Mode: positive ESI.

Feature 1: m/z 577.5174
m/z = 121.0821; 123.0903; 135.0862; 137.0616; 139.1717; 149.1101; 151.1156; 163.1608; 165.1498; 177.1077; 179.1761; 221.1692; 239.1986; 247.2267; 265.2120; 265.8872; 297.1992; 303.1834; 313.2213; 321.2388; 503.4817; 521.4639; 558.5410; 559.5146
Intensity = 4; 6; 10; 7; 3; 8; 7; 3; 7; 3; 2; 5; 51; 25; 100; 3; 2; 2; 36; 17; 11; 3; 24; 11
Composition C37H69O4+; not identified further. A better scan would help confirm this. Retention 23.2 min.

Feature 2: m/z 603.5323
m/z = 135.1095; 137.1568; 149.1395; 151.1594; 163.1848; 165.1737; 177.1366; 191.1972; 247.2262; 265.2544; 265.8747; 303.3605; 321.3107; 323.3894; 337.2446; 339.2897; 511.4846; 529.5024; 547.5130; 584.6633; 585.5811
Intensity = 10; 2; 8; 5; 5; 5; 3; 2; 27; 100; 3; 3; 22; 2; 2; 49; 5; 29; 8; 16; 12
Best ion formula, uncertain: C39H71O4+. Retention 23.3 min.

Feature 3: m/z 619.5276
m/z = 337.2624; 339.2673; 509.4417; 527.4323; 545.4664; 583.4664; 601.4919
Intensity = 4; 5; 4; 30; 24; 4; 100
Best ion formula, uncertain: C39H71O5+. Another ion of the same compound would help confirm this. Some main peaks are unassigned, so the spectrum may be mixed. Retention 22.4 min.

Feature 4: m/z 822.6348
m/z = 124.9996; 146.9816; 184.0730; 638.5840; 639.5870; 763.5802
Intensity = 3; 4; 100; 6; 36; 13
A weak lead: PC O-40:5, C48H88NO7P, [M+H]+. (p = 0.56). Retention 22.7 min.
Assigned peaks: 184.0730 = C5H15NO4P+ | 638.5840 = C43H76NO2+ | 639.5870 = C47H75+

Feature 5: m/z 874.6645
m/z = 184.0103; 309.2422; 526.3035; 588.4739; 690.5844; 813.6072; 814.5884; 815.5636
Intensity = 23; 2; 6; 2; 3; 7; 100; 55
Best ion formula, uncertain: C52H93NO7P+. A better scan would help confirm this. (p = 0.73). Retention 22.8 min.
Assigned peaks: 814.5884 = C49H83O7P+•

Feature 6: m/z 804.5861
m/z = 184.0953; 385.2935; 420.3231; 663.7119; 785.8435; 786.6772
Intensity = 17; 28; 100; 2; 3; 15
A weak lead: PE 42:5, C47H84NO8P, [M+H-H2O]+. (p = 0.58). Retention 22.7 min.
Assigned peaks: 420.3231 = C22H47NO4P+

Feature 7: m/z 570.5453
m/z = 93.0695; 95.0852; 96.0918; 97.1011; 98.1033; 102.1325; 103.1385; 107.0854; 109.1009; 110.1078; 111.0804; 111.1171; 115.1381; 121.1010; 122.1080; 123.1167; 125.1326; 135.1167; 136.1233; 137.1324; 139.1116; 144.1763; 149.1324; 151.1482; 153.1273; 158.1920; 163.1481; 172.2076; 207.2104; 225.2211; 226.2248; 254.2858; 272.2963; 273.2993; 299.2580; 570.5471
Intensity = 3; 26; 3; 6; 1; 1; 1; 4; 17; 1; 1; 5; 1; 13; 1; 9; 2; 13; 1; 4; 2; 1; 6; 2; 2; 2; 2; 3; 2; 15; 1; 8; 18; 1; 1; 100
Low-mass fragments fit 163.1481 C12H19+, 153.1273 C10H17O+, 151.1482 C11H19+, 149.1324 C11H17+, 139.1116 C9H15O+, 137.1324 C10H17+, 135.1167 C10H15+, 125.1326 C9H17+, 123.1167 C9H15+, 121.1010 C9H13+, 111.1171 C8H15+, 109.1009 C8H13+, 107.0854 C8H11+, 97.1011 C7H13+, 95.0852 C7H11+, 93.0695 C7H9+. No formula scored well. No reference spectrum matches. Retention 22.6 min.

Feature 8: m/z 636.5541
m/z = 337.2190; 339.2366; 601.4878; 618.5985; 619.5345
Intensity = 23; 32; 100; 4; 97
Best ion formula, uncertain: C39H74NO5+. Some main peaks are unassigned, so the spectrum may be mixed. Retention 22.5 min.

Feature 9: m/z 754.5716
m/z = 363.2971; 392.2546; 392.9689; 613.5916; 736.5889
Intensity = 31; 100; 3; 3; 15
Best ion formula, uncertain: C43H81NO7P+. (p = 0.74). Retention 22.3 min.
Assigned peaks: 392.2546 = C19H39NO5P+

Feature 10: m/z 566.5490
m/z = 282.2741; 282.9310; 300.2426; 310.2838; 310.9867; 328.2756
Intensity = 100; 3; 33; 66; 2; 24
Best ion formula, uncertain: C36H72NO3+. Some main peaks are unassigned, so the spectrum may be mixed. Retention 23.4 min.

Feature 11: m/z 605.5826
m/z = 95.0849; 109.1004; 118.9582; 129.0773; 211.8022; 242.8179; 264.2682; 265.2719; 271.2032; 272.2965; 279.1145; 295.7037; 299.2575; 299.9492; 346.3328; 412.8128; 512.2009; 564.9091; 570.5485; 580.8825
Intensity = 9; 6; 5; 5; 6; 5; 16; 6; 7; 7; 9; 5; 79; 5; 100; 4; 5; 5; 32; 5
Low-mass fragments fit 109.1004 C8H13+, 95.0849 C7H11+. No formula scored well. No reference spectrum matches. Retention 22.6 min.

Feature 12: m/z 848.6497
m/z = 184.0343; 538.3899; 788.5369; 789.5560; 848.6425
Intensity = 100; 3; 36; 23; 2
Best ion formula, uncertain: C50H91NO7P+. A better scan would help confirm this. Some main peaks are unassigned, so the spectrum may be mixed. Retention 22.6 min.

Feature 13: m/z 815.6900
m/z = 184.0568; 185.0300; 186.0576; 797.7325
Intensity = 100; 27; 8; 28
Best ion formula, uncertain: C47H94N2O6P+. What was isolated is the M+2 isotope of that ion. Retention 23.1 min.

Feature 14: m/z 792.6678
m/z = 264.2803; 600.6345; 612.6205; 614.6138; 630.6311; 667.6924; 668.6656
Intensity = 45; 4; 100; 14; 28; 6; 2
A weak lead: HexCer 42:2;O2, C48H91NO8, [M+H-H2O]+. (p = 0.60). Retention 23.4 min.
Assigned peaks: 612.6205 = C43H80O+•

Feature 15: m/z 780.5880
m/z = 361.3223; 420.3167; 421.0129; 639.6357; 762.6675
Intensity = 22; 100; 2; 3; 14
Best ion formula, uncertain: C45H83NO7P+. A better scan would help confirm this. Retention 23.0 min.

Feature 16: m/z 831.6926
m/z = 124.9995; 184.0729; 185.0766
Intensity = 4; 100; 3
Ion C47H96N2O7P+, likely [M+H]+ of C47H95N2O7P; structure open. (p = 0.85). Retention 22.5 min.
Assigned peaks: 184.0729 = C5H15NO4P+

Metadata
Sample origin: Homo sapiens
MS platform: LTQ Velos ETD
Material: blood plasma
Method: LC-MS/MS lipidomics, positive mode
Clinical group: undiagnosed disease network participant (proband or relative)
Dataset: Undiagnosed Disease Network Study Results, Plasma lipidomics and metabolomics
